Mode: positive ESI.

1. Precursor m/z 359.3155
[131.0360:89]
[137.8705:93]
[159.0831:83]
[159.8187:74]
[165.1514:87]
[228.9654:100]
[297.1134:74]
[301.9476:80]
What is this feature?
Ion formula C21H43O4+; adduct and structure open. This ion alone may not settle the call. Much of the strong signal is not assigned to this ion. Eluted at 336 s. Collision energy 23.

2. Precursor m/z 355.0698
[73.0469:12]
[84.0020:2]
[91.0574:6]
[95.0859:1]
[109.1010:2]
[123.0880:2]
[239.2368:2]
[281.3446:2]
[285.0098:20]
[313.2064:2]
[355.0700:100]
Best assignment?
Reads as siloxane background ion. Eluted at 323 s. Collision energy 23.

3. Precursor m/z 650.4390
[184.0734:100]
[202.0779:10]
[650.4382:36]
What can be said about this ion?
A weak lead: PC 25:1;O, C33H64NO9P, [M+H]+. Eluted at 327 s. Collision energy 23.
Peaks: 650.4382 precursor; 184.0734 C5H15NO4P+

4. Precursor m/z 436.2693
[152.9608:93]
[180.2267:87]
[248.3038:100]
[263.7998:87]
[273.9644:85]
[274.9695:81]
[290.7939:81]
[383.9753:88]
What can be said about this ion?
Tentative composition C24H38NO6+. This scan alone may not settle the call. Eluted at 334 s. Collision energy 23.

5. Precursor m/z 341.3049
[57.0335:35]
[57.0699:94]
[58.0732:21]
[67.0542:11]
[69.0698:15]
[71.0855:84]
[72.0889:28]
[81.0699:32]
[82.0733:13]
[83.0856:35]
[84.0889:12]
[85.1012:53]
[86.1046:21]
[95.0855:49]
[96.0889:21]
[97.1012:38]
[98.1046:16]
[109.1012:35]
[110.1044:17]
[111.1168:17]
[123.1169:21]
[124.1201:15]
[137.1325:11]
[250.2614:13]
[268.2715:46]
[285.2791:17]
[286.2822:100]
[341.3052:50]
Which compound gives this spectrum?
Ion formula C21H41O3+; adduct and structure open. Eluted at 335 s. Collision energy 23.
Peaks: 341.3052 precursor; 285.2791 C18H37O2+ (C3H4O lost); 137.1325 C10H17+; 123.1169 C9H15+; 111.1168 C8H15+; 109.1012 C8H13+; 97.1012 C7H13+; 95.0855 C7H11+; 85.1012 C6H13+; 83.0856 C6H11+; 81.0699 C6H9+; 71.0855 C5H11+; 69.0698 C5H9+; 67.0542 C5H7+; 57.0699 C4H9+; 57.0335 C3H5O+

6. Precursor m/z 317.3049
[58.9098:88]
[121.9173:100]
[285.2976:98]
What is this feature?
Tentative composition C19H41O3+. Eluted at 330 s. Collision energy 23.

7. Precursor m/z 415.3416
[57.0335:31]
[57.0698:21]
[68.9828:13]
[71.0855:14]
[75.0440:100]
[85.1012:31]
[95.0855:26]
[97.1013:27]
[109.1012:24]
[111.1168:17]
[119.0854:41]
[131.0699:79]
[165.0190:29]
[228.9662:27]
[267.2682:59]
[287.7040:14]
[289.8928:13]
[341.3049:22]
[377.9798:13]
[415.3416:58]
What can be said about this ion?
Ion C24H47O5+, likely [M+H]+ of C24H46O5; structure open. Likely class: Glycerolipids. Eluted at 329 s. Collision energy 23.
Possible structures for C24H48O6 [M+H-H2O]+ (probability): 3-(2,3-Dihydroxypropoxy)-2-hydroxypropyl stearate, CCCCCCCCCCCCCCCCCC(=O)OCC(O)COCC(O)CO: 0.11; [2-(2,3-dihydroxypropoxy)-3-hydroxypropyl] octadecanoate, CCCCCCCCCCCCCCCCCC(=O)OCC(CO)OCC(O)CO: 0.03; other: 0.86
Peaks: 415.3416 precursor; 341.3049 C21H41O3+ (C3H6O2 lost); 267.2682 C18H35O+; 131.0699 C6H11O3+; 119.0854 C9H11+; 111.1168 C8H15+; 109.1012 C8H13+; 97.1013 C7H13+; 95.0855 C7H11+; 85.1012 C6H13+; 75.0440 C3H7O2+; 71.0855 C5H11+; 57.0698 C4H9+; 57.0335 C3H5O+

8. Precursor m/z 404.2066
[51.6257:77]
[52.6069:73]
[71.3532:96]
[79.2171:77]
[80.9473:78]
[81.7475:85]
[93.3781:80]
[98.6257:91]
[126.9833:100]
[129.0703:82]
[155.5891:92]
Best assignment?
Tentative composition C22H30NO6+. This scan alone may not settle the call. Much of the strong signal is not assigned to this ion. Eluted at 326 s. Collision energy 23.

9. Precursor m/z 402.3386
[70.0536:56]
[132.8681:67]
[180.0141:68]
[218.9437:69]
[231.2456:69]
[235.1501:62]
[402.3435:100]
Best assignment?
Tentative composition C23H46NO4+. The selected precursor is its M+2 isotope peak. Eluted at 336 s. Collision energy 23.

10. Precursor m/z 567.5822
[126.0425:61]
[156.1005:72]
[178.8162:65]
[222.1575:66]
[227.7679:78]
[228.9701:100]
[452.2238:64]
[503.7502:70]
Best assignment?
Tentative composition C36H75N2O2+. This scan alone may not settle the call. Much of the strong signal is not assigned to this ion. Eluted at 333 s. Collision energy 23.

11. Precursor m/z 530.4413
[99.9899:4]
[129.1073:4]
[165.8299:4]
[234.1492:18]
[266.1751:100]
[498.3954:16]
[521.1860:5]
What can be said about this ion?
Tentative composition C30H60NO6+. Eluted at 332 s. Collision energy 23.
Peaks: 266.1751 C15H24NO3+; 234.1492 C14H20NO2+

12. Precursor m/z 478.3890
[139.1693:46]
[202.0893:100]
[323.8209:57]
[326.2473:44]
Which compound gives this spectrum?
Tentative composition C29H52NO4+. This scan alone may not settle the call. Much of the strong signal is not assigned to this ion. Eluted at 330 s. Collision energy 23.

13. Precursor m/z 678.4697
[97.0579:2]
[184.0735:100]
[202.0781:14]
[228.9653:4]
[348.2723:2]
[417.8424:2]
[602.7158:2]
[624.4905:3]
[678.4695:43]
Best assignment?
Tentative composition C35H69NO9P+. Eluted at 328 s. Collision energy 23.
Peaks: 678.4695 precursor; 184.0735 C5H15NO4P+

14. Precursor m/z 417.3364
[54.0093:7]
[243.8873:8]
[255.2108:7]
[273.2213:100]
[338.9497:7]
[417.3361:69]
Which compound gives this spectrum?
Tentatively Tigogenin, CC1CCC2(OC1)OC1CC3C4CCC5CC(O)CCC5(C)C4CCC3(C)C1C2C or a related isomer (C27H44O3, [M+H]+). Eluted at 331 s. Collision energy 23.
Possible structures (probability): Tigogenin, CC1CCC2(OC1)OC1CC3C4CCC5CC(O)CCC5(C)C4CCC3(C)C1C2C as [M+H]+: 0.37; CC1=C(CCC(C)CO)OC2CC3C4CCC5CC(O)CCC5(C)C4CCC3(C)C12 as [M+H]+: 0.10; CC1CCC2(OC1)OC1CC3C4CCC5CCC(O)CC5(C)C4CCC3(C)C1C2C as [M+H]+: 0.08; CC(CO)CCC1(O)OC2CC3C4CCC5CC(O)CCC5(C)C4CCC3(C)C2C1C as [M+H-H2O]+: 0.04; CC1CCC2(OC1)OC1CC3C4CCC5CCCCC5(C)C4CC(O)C3(C)C1C2C as [M+H]+: 0.04; other: 0.37
Peaks: 417.3361 precursor; 273.2213 C19H29O+; 255.2108 C19H27+

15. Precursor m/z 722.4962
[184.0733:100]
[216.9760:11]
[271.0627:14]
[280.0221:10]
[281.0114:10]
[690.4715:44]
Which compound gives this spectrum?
Tentative composition C37H73NO10P+. Likely class: Glycerophospholipids. Eluted at 324 s. Collision energy 23.
Peaks: 690.4715 C36H69NO9P+ (CH4O lost); 280.0221 C8H11NO8P+; 216.9760 C6H4NO6P+•; 184.0733 C5H15NO4P+

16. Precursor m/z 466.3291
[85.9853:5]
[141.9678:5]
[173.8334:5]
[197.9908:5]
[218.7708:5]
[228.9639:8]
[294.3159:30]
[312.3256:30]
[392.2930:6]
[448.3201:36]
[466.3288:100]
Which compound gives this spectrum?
Ion formula C23H49NO6P+; adduct and structure open. The spectrum may be mixed. Eluted at 321 s. Collision energy 23.

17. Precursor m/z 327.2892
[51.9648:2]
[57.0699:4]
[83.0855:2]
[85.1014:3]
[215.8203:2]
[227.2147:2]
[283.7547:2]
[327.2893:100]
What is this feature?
Tentative composition C20H39O3+. Eluted at 324 s. Collision energy 23.
Possible structures for C20H38O3 [M+H]+ (probability): 2-Oxophytanic acid, CC(C)CCCC(C)CCCC(C)CCCC(C)C(=O)C(=O)O: 0.11; CC(C)(C)CC(C(=O)OC(C)(C)OC1CCCCC1)C(C)(C)C: 0.03; other: 0.86
Peaks: 327.2893 precursor; 85.1014 C6H13+; 83.0855 C6H11+; 57.0699 C4H9+

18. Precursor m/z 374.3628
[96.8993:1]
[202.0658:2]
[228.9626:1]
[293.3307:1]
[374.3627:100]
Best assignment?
Tentative composition C22H48NO3+. This scan alone may not settle the call. Eluted at 321 s. Collision energy 23.

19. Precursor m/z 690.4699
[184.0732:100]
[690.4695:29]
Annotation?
A weak lead: PS 30:0, C36H70NO10P, [M+H-H2O]+. Eluted at 326 s. Collision energy 23.
Peaks: 690.4695 precursor; 184.0732 C5H15NO4P+

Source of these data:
Source: Homo sapiens
Mass spectrometer: Thermo Orbitrap Exploris 240
Strain: HFF-hTERT fibroblasts
Treatment: mock infection
Time: 48 hours post infection
Material: cultured fibroblast cells
Sample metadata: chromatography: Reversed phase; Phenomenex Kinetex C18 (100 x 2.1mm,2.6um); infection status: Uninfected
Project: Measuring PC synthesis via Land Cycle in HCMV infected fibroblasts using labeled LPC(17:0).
